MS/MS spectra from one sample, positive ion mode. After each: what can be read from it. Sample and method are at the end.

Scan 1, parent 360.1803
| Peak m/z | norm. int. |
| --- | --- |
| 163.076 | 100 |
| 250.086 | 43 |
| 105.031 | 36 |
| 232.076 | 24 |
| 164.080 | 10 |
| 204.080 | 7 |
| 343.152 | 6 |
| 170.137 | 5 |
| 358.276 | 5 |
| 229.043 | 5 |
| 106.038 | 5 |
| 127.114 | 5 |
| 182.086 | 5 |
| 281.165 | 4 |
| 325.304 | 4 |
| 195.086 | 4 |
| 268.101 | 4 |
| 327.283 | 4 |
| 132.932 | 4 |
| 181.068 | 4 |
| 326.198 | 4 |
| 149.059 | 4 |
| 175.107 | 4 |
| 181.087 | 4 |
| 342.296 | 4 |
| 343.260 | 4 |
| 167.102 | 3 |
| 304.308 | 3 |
Composition C20H26NO5+; not identified further. tR 458 s.

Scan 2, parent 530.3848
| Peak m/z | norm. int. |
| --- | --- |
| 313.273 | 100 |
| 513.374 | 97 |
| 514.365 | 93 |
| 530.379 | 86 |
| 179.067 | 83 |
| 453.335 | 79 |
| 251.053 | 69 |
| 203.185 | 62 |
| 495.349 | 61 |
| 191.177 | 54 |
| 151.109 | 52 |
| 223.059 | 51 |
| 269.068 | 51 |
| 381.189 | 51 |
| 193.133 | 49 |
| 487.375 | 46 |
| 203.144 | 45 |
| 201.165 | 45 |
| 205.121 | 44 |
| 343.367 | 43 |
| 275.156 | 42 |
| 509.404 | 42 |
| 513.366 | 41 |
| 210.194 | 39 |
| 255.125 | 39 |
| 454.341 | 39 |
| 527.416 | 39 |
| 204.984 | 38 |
Ion formula probably C32H52NO5+. tR 463 s.

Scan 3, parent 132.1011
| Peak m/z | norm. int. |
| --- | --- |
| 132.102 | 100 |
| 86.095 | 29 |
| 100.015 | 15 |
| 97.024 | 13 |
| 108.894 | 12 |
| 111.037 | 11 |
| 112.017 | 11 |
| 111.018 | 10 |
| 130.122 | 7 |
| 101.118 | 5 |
Ion formula probably C6H14NO2+. This scan alone may not settle the call. tR 457 s.

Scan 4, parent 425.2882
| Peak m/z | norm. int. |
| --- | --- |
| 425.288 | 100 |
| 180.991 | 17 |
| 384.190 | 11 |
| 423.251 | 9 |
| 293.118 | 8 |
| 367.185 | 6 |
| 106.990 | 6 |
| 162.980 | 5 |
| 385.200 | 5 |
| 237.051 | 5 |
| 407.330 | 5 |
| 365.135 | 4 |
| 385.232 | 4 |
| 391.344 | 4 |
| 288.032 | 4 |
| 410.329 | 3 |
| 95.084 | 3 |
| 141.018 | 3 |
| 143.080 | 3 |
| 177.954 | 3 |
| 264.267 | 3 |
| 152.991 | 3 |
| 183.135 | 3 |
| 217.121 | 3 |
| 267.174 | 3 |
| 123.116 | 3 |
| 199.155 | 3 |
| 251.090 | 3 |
Fragments with one fitting formula: 141.018 C6H5O4+, 123.116 C9H15+. tR 449 s.

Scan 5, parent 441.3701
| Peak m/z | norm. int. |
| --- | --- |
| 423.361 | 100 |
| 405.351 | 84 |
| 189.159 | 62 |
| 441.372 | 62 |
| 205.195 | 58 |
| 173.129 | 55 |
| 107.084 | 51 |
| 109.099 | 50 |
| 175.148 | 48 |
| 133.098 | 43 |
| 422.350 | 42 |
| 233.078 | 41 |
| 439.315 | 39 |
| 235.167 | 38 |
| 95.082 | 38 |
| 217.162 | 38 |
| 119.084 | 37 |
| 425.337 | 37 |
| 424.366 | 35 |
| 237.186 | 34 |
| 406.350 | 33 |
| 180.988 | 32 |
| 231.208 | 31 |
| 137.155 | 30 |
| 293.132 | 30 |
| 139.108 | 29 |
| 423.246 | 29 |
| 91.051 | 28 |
Composition C30H49O2+; not identified further. This scan alone may not settle the call. Much of the strong signal is not assigned to this ion. tR 460 s.

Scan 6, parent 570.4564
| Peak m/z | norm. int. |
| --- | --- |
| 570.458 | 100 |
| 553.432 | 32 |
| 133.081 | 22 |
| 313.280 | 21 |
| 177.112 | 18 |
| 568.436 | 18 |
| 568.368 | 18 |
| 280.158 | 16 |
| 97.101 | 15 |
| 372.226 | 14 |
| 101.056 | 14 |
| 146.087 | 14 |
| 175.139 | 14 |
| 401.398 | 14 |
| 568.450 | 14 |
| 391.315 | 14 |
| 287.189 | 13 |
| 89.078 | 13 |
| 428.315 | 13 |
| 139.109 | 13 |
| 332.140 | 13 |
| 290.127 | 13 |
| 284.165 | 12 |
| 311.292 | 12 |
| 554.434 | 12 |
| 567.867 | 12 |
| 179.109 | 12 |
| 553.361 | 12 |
Ion formula probably C29H64NO9+. This spectrum alone may not be enough to confirm it. tR 468 s.

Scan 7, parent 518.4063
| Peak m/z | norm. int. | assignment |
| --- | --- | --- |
| 313.274 | 100 | C19H37O3+ |
| 245.138 | 88 | C12H21O5+ |
| 227.127 | 74 | C12H19O4+ |
| 483.369 | 57 |  |
| 309.279 | 48 | C20H37O2+ |
| 243.121 | 30 | C12H19O5+ |
| 246.141 | 24 |  |
| 481.352 | 24 |  |
| 97.101 | 21 | C7H13+ |
| 189.112 | 21 | C9H17O4+ |
| 228.131 | 20 |  |
| 484.371 | 20 |  |
| 503.393 | 18 |  |
| 125.096 | 16 | C8H13O+ |
| 171.100 | 16 | C9H15O3+ |
| 310.278 | 14 |  |
| 135.079 | 13 | C9H11O+ |
| 314.280 | 13 |  |
| 151.074 | 11 | C9H11O2+ |
| 315.279 | 11 |  |
| 123.078 | 9 |  |
| 244.120 | 7 |  |
| 257.249 | 7 |  |
| 246.175 | 7 |  |
| 117.092 | 7 |  |
| 516.315 | 6 |  |
| 483.443 | 6 |  |
| 201.109 | 6 |  |
Ion formula probably C28H56NO7+. tR 472 s.

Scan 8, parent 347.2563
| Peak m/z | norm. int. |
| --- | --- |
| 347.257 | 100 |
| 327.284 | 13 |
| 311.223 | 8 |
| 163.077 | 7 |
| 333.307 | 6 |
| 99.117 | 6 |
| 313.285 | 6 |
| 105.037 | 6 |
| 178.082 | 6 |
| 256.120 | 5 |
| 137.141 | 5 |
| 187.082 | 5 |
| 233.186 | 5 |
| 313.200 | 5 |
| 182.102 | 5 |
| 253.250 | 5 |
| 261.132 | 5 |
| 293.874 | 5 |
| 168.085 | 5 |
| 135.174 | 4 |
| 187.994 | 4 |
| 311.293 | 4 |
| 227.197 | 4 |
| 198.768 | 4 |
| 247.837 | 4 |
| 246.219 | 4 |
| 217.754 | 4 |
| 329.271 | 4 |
Composition C20H36NaO3+; not identified further. Another ion of the same compound would help confirm this. tR 457 s.

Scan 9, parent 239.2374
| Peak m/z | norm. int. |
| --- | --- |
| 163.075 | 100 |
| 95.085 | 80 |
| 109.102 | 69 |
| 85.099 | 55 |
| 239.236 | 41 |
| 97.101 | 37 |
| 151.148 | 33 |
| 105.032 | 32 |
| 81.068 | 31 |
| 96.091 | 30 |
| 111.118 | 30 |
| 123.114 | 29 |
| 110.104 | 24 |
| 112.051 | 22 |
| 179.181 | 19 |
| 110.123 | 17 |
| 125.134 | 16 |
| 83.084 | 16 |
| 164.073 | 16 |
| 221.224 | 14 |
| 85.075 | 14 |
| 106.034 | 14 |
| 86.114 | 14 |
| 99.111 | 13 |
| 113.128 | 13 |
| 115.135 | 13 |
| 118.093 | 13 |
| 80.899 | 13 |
Ion formula probably C16H31O+. This scan alone may not settle the call. Much of the strong signal is not assigned to this ion. tR 462 s.

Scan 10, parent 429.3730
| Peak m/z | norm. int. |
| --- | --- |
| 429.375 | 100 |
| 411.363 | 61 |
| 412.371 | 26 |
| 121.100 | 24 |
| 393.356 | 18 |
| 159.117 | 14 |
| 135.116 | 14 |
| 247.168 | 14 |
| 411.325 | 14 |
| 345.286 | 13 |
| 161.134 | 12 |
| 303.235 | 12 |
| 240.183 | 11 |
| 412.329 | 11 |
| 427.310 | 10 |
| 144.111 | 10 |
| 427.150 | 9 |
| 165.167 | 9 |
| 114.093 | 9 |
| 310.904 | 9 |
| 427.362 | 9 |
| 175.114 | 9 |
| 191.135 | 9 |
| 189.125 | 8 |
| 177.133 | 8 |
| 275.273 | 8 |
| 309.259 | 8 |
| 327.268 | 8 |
Fragments with one fitting formula: 159.117 C12H15+, 135.116 C10H15+. tR 464 s.

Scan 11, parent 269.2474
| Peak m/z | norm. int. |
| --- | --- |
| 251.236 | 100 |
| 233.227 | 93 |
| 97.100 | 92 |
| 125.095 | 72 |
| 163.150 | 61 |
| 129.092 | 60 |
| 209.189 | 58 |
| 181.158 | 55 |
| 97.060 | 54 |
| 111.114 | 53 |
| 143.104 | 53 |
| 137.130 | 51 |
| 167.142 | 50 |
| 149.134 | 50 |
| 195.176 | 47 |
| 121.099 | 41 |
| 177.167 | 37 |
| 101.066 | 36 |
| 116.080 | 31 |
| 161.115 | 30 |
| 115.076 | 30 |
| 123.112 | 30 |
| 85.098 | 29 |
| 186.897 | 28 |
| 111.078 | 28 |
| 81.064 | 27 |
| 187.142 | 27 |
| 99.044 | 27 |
Mass differences fit H2O to 251.236. Fragments with one fitting formula: 115.076 C6H11O2+, 97.100 C7H13+. tR 453 s.

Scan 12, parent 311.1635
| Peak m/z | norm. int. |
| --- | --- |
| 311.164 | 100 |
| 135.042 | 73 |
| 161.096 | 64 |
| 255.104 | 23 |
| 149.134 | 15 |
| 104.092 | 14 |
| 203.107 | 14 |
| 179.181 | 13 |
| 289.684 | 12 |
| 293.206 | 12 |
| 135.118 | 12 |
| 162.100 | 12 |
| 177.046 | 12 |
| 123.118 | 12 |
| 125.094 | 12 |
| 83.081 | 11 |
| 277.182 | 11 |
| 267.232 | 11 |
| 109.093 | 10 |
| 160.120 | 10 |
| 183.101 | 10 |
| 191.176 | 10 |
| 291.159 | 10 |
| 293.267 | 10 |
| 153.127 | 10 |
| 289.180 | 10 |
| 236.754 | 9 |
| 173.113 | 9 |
Ion formula probably C20H23O3+. Much of the strong signal is not assigned to this ion. tR 467 s.

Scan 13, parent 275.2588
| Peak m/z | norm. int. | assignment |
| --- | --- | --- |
| 257.247 | 100 | C16H33O2+ loss of H2O |
| 258.253 | 46 |  |
| 275.259 | 44 | C16H35O3+ precursor |
| 89.059 | 17 |  |
| 85.101 | 14 | C6H13+ |
| 95.084 | 13 |  |
| 149.128 | 13 |  |
| 145.122 | 13 | C8H17O2+ |
| 163.150 | 12 |  |
| 206.187 | 12 |  |
| 219.191 | 11 |  |
| 159.060 | 11 |  |
| 91.907 | 10 |  |
| 117.088 | 10 |  |
| 85.044 | 9 |  |
| 125.096 | 9 | C8H13O+ |
| 213.071 | 9 |  |
| 229.215 | 9 | C14H29O2+ loss of C2H6O |
| 237.229 | 9 |  |
| 259.253 | 9 |  |
| 181.162 | 9 |  |
| 260.927 | 9 |  |
| 143.103 | 9 |  |
| 228.025 | 8 |  |
| 238.228 | 8 |  |
| 121.100 | 8 | C9H13+ |
| 219.211 | 7 |  |
| 260.096 | 7 |  |
Ion formula probably C16H35O3+. Estimated probability 0.58. tR 464 s.

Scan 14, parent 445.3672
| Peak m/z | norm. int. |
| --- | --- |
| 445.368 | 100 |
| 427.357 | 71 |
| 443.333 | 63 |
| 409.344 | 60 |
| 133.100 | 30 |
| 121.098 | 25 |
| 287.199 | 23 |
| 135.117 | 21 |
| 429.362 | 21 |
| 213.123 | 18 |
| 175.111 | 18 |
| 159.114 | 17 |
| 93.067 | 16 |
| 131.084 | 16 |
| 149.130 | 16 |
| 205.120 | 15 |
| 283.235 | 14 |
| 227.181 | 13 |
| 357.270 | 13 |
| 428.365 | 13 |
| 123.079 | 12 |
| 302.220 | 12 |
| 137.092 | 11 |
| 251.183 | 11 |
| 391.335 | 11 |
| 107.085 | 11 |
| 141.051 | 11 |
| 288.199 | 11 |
Composition C29H49O3+; not identified further. tR 474 s.

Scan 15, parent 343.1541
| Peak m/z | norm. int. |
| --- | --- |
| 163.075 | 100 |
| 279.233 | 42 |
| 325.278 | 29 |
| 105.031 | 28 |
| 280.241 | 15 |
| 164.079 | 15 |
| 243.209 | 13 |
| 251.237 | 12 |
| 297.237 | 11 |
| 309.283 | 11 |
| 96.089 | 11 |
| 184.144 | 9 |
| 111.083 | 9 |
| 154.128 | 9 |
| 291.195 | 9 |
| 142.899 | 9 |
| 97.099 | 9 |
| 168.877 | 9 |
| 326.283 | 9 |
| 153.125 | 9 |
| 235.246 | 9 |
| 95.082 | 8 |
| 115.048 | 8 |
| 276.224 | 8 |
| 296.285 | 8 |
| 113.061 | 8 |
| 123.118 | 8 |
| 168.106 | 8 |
Ion C20H23O5+, likely [M+H]+ of C20H22O5; structure open. Much of the strong signal is not assigned to this ion. tR 458 s.

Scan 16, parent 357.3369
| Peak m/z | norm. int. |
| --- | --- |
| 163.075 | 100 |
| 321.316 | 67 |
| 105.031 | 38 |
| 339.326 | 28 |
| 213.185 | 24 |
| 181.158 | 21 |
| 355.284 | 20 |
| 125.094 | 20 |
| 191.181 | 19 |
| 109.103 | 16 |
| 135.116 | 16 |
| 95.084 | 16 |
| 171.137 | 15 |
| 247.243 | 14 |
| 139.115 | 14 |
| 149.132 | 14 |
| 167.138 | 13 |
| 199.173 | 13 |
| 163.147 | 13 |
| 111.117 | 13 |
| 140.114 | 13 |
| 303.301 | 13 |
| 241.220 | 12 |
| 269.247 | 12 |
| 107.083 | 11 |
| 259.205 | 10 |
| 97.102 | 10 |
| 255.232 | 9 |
Ion formula probably C22H45O3+. tR 464 s.

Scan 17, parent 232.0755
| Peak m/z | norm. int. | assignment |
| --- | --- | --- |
| 232.075 | 100 | C16H10NO+ precursor |
| 204.080 | 38 | C15H10N+ loss of CO |
| 203.071 | 18 | C15H9N+• |
| 105.033 | 15 | C7H5O+ |
| 176.061 | 9 | C14H8+• |
| 177.069 | 8 | C14H9+ loss of C2HNO |
| 205.081 | 5 |  |
| 222.091 | 3 |  |
| 178.075 | 3 |  |
| 153.068 | 3 |  |
| 154.029 | 2 |  |
| 147.020 | 2 |  |
| 181.061 | 2 |  |
| 215.145 | 2 |  |
| 196.087 | 2 |  |
| 163.051 | 2 |  |
| 133.943 | 2 |  |
| 106.035 | 2 |  |
| 206.075 | 2 |  |
| 86.976 | 2 |  |
| 193.073 | 2 |  |
| 188.078 | 2 |  |
| 204.119 | 2 |  |
| 151.056 | 1 |  |
| 197.825 | 1 |  |
| 129.137 | 1 |  |
| 160.800 | 1 |  |
| 223.086 | 1 |  |
Ion formula probably C16H10NO+. Estimated probability 0.66. tR 443 s.
Possible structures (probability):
17% 2-(10-oxoanthracen-9-ylidene)acetonitrile, N#CC=C1c2ccccc2C(=O)c2ccccc21 as [M+H]+
7% 2-Cyano-3,3-diphenylacrylic acid, N#CC(C(=O)O)=C(c1ccccc1)c1ccccc1 as [M+H-H2O]+
76% other

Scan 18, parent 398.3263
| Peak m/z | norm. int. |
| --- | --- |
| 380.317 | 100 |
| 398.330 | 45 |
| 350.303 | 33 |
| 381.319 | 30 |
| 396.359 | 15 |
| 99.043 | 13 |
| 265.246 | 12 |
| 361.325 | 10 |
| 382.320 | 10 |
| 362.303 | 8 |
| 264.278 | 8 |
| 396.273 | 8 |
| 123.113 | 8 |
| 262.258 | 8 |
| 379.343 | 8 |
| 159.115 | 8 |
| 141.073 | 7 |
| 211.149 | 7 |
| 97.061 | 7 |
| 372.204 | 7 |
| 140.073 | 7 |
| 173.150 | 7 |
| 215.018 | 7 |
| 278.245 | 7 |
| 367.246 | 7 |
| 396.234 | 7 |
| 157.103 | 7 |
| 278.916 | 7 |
Ion formula probably C23H44NO4+. tR 462 s.

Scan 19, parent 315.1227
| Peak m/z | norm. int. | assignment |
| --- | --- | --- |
| 149.059 | 100 | C9H9O2+ |
| 150.062 | 24 |  |
| 105.032 | 15 |  |
| 93.111 | 4 |  |
| 313.264 | 4 |  |
| 104.852 | 3 |  |
| 297.254 | 3 |  |
| 95.049 | 3 |  |
| 139.143 | 3 |  |
| 96.924 | 3 |  |
| 157.118 | 3 |  |
| 144.068 | 3 |  |
| 298.290 | 3 |  |
| 299.183 | 3 |  |
| 313.170 | 3 |  |
| 106.036 | 3 |  |
| 140.957 | 3 |  |
| 154.842 | 3 |  |
| 304.065 | 3 |  |
| 233.198 | 3 |  |
| 279.268 | 3 |  |
| 148.991 | 3 |  |
| 269.267 | 3 |  |
| 253.182 | 2 |  |
| 281.168 | 2 |  |
| 155.072 | 2 |  |
| 141.160 | 2 |  |
| 257.123 | 2 |  |
Ion C18H19O5+, likely [M+H]+ of C18H18O5; structure open. This scan alone may not settle the call. Estimated probability 0.74. tR 459 s.
Possible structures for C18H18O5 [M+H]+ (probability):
17% Diethylene glycol dibenzoate, O=C(OCCOCCOC(=O)c1ccccc1)c1ccccc1
83% other

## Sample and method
Organism: Homo sapiens
Acquired on: maXis
Preparation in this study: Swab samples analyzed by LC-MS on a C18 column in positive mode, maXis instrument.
Material: skin swab, nose
Method: C18 column, positive mode, maXis
Data set: Surferbiome London
Tags: surferbiome, american gut
